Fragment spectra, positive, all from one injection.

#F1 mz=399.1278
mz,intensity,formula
70.0655,62,C4H8N+
72.0811,16,C4H10N+
74.0603,4,C3H8NO+
84.0446,7,C4H6NO+
84.0809,17,C5H10N+
86.0966,41,C5H12N+
88.0394,3,C3H6NO2+
102.0550,4,C4H8NO2+
110.0714,12,C5H8N3+
116.0705,4,C5H10NO2+
120.0807,5,C8H10N+
129.1023,21,C6H13N2O+
130.0866,3,C6H12NO2+
130.1056,3,
141.1024,3,C7H13N2O+
143.1180,3,C7H15N2O+
147.1133,3,C6H15N2O2+
183.1493,28,
186.1238,4,C8H16N3O2+
189.1234,4,
201.1237,6,C9H17N2O3+ (loss of C8H3N2NaO3)
211.1439,14,
279.0851,7,
356.1229,3,C16H19N3NaO5+ (loss of HNCO)
399.1279,100,C17H20N4NaO6+ (precursor)
Interpretation: Likely Riboflavin, Cc1cc2nc3c(=O)[nH]c(=O)nc-3n(CC(O)C(O)C(O)CO)c2cc1C (C17H20N4O6, [M+Na]+). Eluted at 148 s.
Structure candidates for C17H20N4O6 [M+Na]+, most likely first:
  Riboflavin, Cc1cc2nc3c(=O)[nH]c(=O)nc-3n(CC(O)C(O)C(O)CO)c2cc1C 76%
  none of these 24%

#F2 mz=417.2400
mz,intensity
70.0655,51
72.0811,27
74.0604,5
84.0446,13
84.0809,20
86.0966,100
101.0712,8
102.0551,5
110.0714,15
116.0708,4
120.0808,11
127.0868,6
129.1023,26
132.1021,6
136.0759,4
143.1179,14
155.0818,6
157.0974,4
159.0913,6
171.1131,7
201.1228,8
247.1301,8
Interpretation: By mass alone: 171.1131 C8H15N2O2+, 159.0913 C10H11N2+, 155.0818 C7H11N2O2+, 143.1179 C7H15N2O+, 132.1021 C6H14NO2+, 129.1023 C6H13N2O+, 127.0868 C6H11N2O+, 120.0808 C8H10N+, 110.0714 C5H8N3+, 101.0712 C4H9N2O+, 86.0966 C5H12N+, 84.0809 C5H10N+, 84.0446 C4H6NO+, 72.0811 C4H10N+, 70.0655 C4H8N+. Tentative formulas, best first: C23H33N2O5+ (91% of fragment height). Eluted at 149 s.

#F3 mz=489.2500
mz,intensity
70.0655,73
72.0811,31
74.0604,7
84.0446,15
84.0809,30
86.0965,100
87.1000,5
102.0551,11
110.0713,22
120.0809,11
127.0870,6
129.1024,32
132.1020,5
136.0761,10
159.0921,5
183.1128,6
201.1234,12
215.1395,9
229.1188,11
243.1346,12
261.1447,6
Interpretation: By mass alone: 159.0921 C10H11N2+, 136.0761 C8H10NO+, 132.1020 C6H14NO2+, 129.1024 C6H13N2O+, 127.0870 C6H11N2O+, 120.0809 C8H10N+, 110.0713 C5H8N3+, 102.0551 C4H8NO2+, 86.0965 C5H12N+, 84.0809 C5H10N+, 84.0446 C4H6NO+, 74.0604 C3H8NO+, 72.0811 C4H10N+, 70.0655 C4H8N+. Tentative formulas, best first: C28H33N4O4+ (94% of fragment height). Eluted at 153 s.

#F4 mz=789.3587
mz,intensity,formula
70.0655,100,C4H8N+
72.0813,59,C4H10N+
74.0604,7,C3H8NO+
84.0447,33,C4H6NO+
84.0810,44,C5H10N+
86.0966,45,C5H12N+
87.0557,7,C3H7N2O+
93.0066,8,
98.0600,9,C5H8NO+
102.0550,48,C4H8NO2+
110.0716,8,C5H8N3+
115.0503,13,C4H7N2O2+
126.9215,7,
129.1022,91,C6H13N2O+
174.0586,14,
187.0715,12,C7H11N2O4+
199.0714,8,C8H11N2O4+
203.1398,9,C9H19N2O3+
217.0823,16,C8H13N2O5+
244.0940,7,
245.0776,51,
315.1293,9,
348.2686,9,C25H34N+
413.1747,9,
Interpretation: Tentative composition C32H53N8O15+. This scan alone may not settle the call. Eluted at 155 s.

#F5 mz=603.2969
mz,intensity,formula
70.0655,69,C4H8N+
72.0811,32,C4H10N+
74.0603,8,C3H8NO+
84.0446,18,C4H6NO+
84.0810,25,C5H10N+
86.0966,100,C5H12N+
87.0554,8,C3H7N2O+
101.0713,14,C4H9N2O+
102.0549,10,C4H8NO2+
110.0712,18,C5H8N3+
120.0808,4,C8H10N+
129.1022,28,C6H13N2O+
136.0758,8,C8H10NO+
143.1180,54,C7H15N2O+
147.1125,4,C6H15N2O2+
171.1132,25,C8H15N2O2+
173.1287,13,C8H17N2O2+
201.1235,12,C9H17N2O3+
228.1342,21,C10H18N3O3+
229.1176,4,
263.0882,8,
313.2232,10,C15H29N4O3+
Interpretation: Tentative composition C25H43N6O11+. Eluted at 156 s.

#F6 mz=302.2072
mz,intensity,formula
70.0655,6,C4H8N+
75.0556,15,C2H7N2O+
86.0966,63,C5H12N+
132.1020,10,C6H14NO2+ (loss of C8H14N2O2)
143.1180,100,C7H15N2O+ (loss of C7H13NO3)
171.1130,16,C8H15N2O2+ (loss of C6H13NO2)
Interpretation: Tentatively Gly-Leu-Ile, CCC(C)C(NC(=O)C(CC(C)C)NC(=O)CN)C(=O)O or a related isomer (C14H27N3O4, [M+H]+). Eluted at 158 s.
Structure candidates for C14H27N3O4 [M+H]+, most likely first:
  Gly-Ile-Ile, CCC(C)C(NC(=O)C(NC(=O)CN)C(C)CC)C(=O)O 17%
  Gly-Leu-Ile, CCC(C)C(NC(=O)C(CC(C)C)NC(=O)CN)C(=O)O 5%
  Gly-Ile-Leu, CCC(C)C(NC(=O)CN)C(=O)NC(CC(C)C)C(=O)O 4%
  none of these 74%

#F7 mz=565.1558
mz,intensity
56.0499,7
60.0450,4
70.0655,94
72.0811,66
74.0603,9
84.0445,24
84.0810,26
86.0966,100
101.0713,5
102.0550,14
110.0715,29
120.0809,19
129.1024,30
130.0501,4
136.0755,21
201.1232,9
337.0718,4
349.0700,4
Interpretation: By mass alone: 136.0755 C8H10NO+, 129.1024 C6H13N2O+, 120.0809 C8H10N+, 110.0715 C5H8N3+, 102.0550 C4H8NO2+, 86.0966 C5H12N+, 84.0810 C5H10N+, 84.0445 C4H6NO+, 74.0603 C3H8NO+, 72.0811 C4H10N+, 70.0655 C4H8N+, 56.0499 C3H6N+. Eluted at 160 s.

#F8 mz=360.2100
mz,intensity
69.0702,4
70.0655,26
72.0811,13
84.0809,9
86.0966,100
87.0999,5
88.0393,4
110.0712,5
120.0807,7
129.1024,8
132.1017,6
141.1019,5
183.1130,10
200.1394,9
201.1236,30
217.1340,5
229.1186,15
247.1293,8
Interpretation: By mass alone: 129.1024 C6H13N2O+, 120.0807 C8H10N+, 110.0712 C5H8N3+, 86.0966 C5H12N+, 84.0809 C5H10N+, 72.0811 C4H10N+, 70.0655 C4H8N+. Eluted at 161 s.

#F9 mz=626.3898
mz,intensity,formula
70.0655,77,C4H8N+
72.0812,12,C4H10N+
84.0445,7,C4H6NO+
84.0810,30,C5H10N+
86.0966,29,C5H12N+
101.0711,5,C4H9N2O+
110.0712,7,C5H8N3+
120.0810,4,C8H10N+
129.1023,100,C6H13N2O+
169.0975,6,C8H13N2O2+
169.1336,31,C9H17N2O+
183.1494,10,C10H19N2O+
186.1239,60,C8H16N3O2+
197.1285,16,C10H17N2O2+
207.1130,5,C11H15N2O2+
211.1452,7,C11H19N2O2+
213.1241,4,C10H17N2O3+
281.1607,5,
299.1714,6,
328.2232,11,C16H30N3O4+
626.3881,4,C29H52N7O8+ (precursor)
Interpretation: Tentative composition C29H52N7O8+. Eluted at 162 s.

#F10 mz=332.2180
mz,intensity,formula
60.0449,6,C2H6NO+
70.0655,20,C4H8N+
72.0811,8,C4H10N+
84.0810,8,C5H10N+
86.0966,64,C5H12N+
87.0555,10,C3H7N2O+
110.0715,5,C5H8N3+
120.0813,5,C8H10N+
128.1074,5,C7H14NO+
129.1022,6,C6H13N2O+
132.1021,6,C6H14NO2+
173.1286,100,C8H17N2O2+ (loss of C7H13NO3)
201.1234,21,C9H17N2O3+ (loss of C6H13NO2)
219.1338,5,C9H19N2O4+ (loss of C6H11NO)
Interpretation: Tentatively Ser-Ile-Leu, CCC(C)C(NC(=O)C(N)CO)C(=O)NC(CC(C)C)C(=O)O or a related isomer (C15H29N3O5, [M+H]+). Eluted at 163 s.
Structure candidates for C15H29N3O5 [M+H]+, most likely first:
  Ser-Ile-Ile, CCC(C)C(NC(=O)C(NC(=O)C(N)CO)C(C)CC)C(=O)O 16%
  Ser-Ile-Leu, CCC(C)C(NC(=O)C(N)CO)C(=O)NC(CC(C)C)C(=O)O 10%
  Ser-Leu-Leu, CC(C)CC(NC(=O)C(CC(C)C)NC(=O)C(N)CO)C(=O)O 4%
  Ser-Leu-Ile, CCC(C)C(NC(=O)C(CC(C)C)NC(=O)C(N)CO)C(=O)O 4%
  none of these 66%

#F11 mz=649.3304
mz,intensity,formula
55.0547,4,C4H7+
60.0448,4,C2H6NO+
70.0655,86,C4H8N+
72.0811,100,C4H10N+
84.0445,15,C4H6NO+
84.0811,21,C5H10N+
86.0966,45,C5H12N+
87.0555,11,C3H7N2O+
110.0714,14,C5H8N3+
116.0706,4,C5H10NO2+
120.0810,43,C8H10N+
129.1024,41,C6H13N2O+
136.0759,5,C8H10NO+
157.0974,14,C7H13N2O2+
159.0913,4,C10H11N2+
169.0976,5,C8H13N2O2+
172.0718,14,C6H10N3O3+
177.1022,8,C10H13N2O+
183.1499,5,C10H19N2O+
187.1077,4,C8H15N2O3+
211.1452,4,C11H19N2O2+
221.1281,4,C12H17N2O2+
226.1198,5,C10H16N3O3+
231.1499,8,C14H19N2O+
271.1398,5,
319.1402,13,
Interpretation: Tentative composition C29H45N8O9+. Eluted at 164 s.

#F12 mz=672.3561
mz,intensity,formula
70.0655,98,C4H8N+
72.0812,20,C4H10N+
84.0449,12,C4H6NO+
84.0808,18,C5H10N+
86.0965,64,C5H12N+
101.0709,6,C4H9N2O+
110.0714,13,C5H8N3+
127.0867,9,C6H11N2O+
129.1022,17,C6H13N2O+
155.0817,95,C7H11N2O2+
167.0819,6,C8H11N2O2+
172.1083,7,C7H14N3O2+
185.1288,8,C9H17N2O2+
198.1246,14,C9H16N3O2+
201.1229,20,C9H17N2O3+
226.1190,100,C10H16N3O3+
229.1187,5,C10H17N2O4+
295.1388,7,C12H23O8+
311.2067,23,C14H31O7+
339.2036,20,C16H27N4O4+
444.2460,43,
445.2505,6,
454.2316,8,
Interpretation: Tentative composition C29H50N7O11+. Eluted at 166 s.

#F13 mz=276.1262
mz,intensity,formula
56.0500,11,C3H6N+
58.9954,8,C2H3S+
67.0546,11,C5H7+
69.0702,9,C5H9+
76.0218,15,C2H6NS+
86.0060,25,C3H4NS+ (loss of C9H18O4)
86.9900,15,C3H3OS+ (loss of C9H19NO3)
88.0395,5,C3H6NO2+ (loss of C9H16O2S)
91.0542,8,C7H7+ (loss of C5H15NO4S)
93.0700,24,C7H9+ (loss of C5H13NO4S)
95.0855,6,C7H11+ (loss of C5H11NO4S)
97.0107,36,C5H5S+ (loss of C7H17NO4)
97.0648,8,C6H9O+ (loss of C6H13NO3S)
105.0005,8,C3H5O2S+ (loss of C9H17NO2)
107.0856,8,C8H11+ (loss of C4H11NO4S)
109.1013,23,C8H13+ (loss of C4H9NO4S)
111.0806,5,C7H11O+ (loss of C5H11NO3S)
119.0856,7,C9H11+ (loss of C3H11NO4S)
132.0115,42,C4H6NO2S+ (loss of C8H16O2)
132.9954,6,C4H5O3S+ (loss of C8H17NO)
135.0806,14,C9H11O+ (loss of C3H11NO3S)
137.0962,13,C9H13O+ (loss of C3H9NO3S)
141.0732,6,C8H13S+ (loss of C4H9NO4)
151.0576,10,C9H11S+ (loss of C3H11NO4)
154.1228,43,C9H16NO+ (loss of C3H6O3S)
169.0683,7,C9H13OS+ (loss of C3H9NO3)
172.1334,19,C9H18NO2+ (loss of C3H4O2S)
177.0735,10,C11H13S+ (loss of CH9NO4)
195.0839,22,C11H15OS+ (loss of CH7NO3)
212.1106,59,C11H18NOS+ (loss of CH2O2 + H2O)
213.0945,10,C11H17O2S+ (loss of CH5NO2)
223.0788,9,C12H15O2S+ (loss of 2 H2O + NH3)
230.1212,36,C11H20NO2S+ (loss of CH2O2)
258.1160,27,C12H20NO3S+ (loss of H2O)
259.0995,16,C12H19O4S+ (loss of NH3)
276.1264,100,C12H22NO4S+ (precursor)
Interpretation: [M+H]+ of C12H21NO4S; best candidate, uncertain: 2-(7-carboxyheptyl)-1,3-thiazolidine-4-carboxylic acid, O=C(O)CCCCCCCC1NC(C(=O)O)CS1. Eluted at 168 s.
Structure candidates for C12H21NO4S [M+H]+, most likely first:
  2-(7-carboxyheptyl)-1,3-thiazolidine-4-carboxylic acid, O=C(O)CCCCCCCC1NC(C(=O)O)CS1 68%
  none of these 32%

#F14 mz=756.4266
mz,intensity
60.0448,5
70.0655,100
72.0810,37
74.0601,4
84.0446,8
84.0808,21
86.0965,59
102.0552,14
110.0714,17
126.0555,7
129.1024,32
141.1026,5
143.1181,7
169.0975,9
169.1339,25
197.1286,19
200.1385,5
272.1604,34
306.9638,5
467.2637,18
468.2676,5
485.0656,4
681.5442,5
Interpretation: By mass alone: 169.1339 C9H17N2O+, 169.0975 C8H13N2O2+, 143.1181 C7H15N2O+, 129.1024 C6H13N2O+, 126.0555 C6H8NO2+, 110.0714 C5H8N3+, 102.0552 C4H8NO2+, 86.0965 C5H12N+, 84.0808 C5H10N+, 84.0446 C4H6NO+, 72.0810 C4H10N+, 70.0655 C4H8N+, 60.0448 C2H6NO+. Eluted at 169 s.

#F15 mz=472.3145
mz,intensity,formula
56.0501,5,C3H6N+
60.0448,5,C2H6NO+
70.0655,69,C4H8N+
72.0811,70,C4H10N+
74.0604,5,C3H8NO+
84.0446,15,C4H6NO+
84.0809,31,C5H10N+
86.0966,100,C5H12N+
87.0554,6,C3H7N2O+
88.0394,7,C3H6NO2+
101.0709,5,C4H9N2O+
102.0551,8,C4H8NO2+
104.0530,5,
110.0714,13,C5H8N3+
116.0709,6,C5H10NO2+
120.0810,10,C8H10N+
129.1023,39,C6H13N2O+
136.0761,6,C8H10NO+
143.1180,12,C7H15N2O+
171.1130,34,C8H15N2O2+
173.1287,4,C8H17N2O2+
185.1649,11,C10H21N2O+
203.1393,9,C9H19N2O3+
213.1607,4,C11H21N2O2+
225.1606,9,C12H21N2O2+
226.1193,5,C10H16N3O3+
270.1809,16,C13H24N3O3+
Interpretation: C22H42N5O6+; most likely C22H41N5O6 as [M+H]+. No structure assigned. This scan alone may not settle the call. Eluted at 169 s.

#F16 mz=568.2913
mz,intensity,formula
70.0655,76,C4H8N+
72.0810,22,C4H10N+
74.0604,8,C3H8NO+
84.0446,18,C4H6NO+
84.0810,26,C5H10N+
86.0966,55,C5H12N+
87.0556,5,C3H7N2O+
101.0712,6,C4H9N2O+
102.0550,6,C4H8NO2+
110.0714,45,C5H8N3+
116.0708,4,C5H10NO2+
120.0811,10,C8H10N+
129.1024,21,C6H13N2O+
136.0756,6,C8H10NO+
157.1341,6,C8H17N2O+
162.1033,7,C9H12N3+
166.0613,26,C7H8N3O2+
181.1090,7,C8H13N4O+
183.1498,6,C10H19N2O+
207.1247,12,C10H15N4O+
209.1043,13,C9H13N4O2+
235.1192,100,C11H15N4O2+
236.1224,5,
306.1554,12,C14H20N5O3+
419.2429,5,
Interpretation: Tentative composition C25H42N7O6S+. Eluted at 171 s.
Structure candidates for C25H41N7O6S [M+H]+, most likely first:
  CCC(C)C(NC(=O)C(C)NC(=O)C(Cc1cnc[nH]1)NC(=O)C1CCCN1)C(=O)NC(CCSC)C(=O)O (in silico) 9%
  CSCCC(NC(=O)C(CC(C)C)NC(=O)C(C)NC(=O)C(Cc1cnc[nH]1)NC(=O)C1CCCN1)C(=O)O (in silico) 3%
  none of these 88%

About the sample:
Species: Mus musculus
Instrument: Q Exactive
Sample metadata: material: duodenum; extract: methanol-water (1:1); method: reverse phase C18, positive ESI, Q Exactive
Dataset: ABX 3D Mouse Plates 1-16
Keywords: 3DMouse
MassIVE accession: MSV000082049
